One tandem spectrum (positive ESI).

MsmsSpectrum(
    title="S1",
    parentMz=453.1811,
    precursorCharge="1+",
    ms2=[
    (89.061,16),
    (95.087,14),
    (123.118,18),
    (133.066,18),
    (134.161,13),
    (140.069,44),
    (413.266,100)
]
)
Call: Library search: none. No formula scored well. By mass alone: 123.118 C9H15+, 95.087 C7H11+, 89.061 C4H9O2+. RT 4.7 min.

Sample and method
Listed for the study as a whole: Homo sapiens, environmental samples
MS platform: Orbitrap (Q-Exactive)
Preparation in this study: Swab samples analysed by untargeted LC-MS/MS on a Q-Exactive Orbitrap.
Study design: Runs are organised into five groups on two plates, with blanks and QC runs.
This injection: material: swab
MassIVE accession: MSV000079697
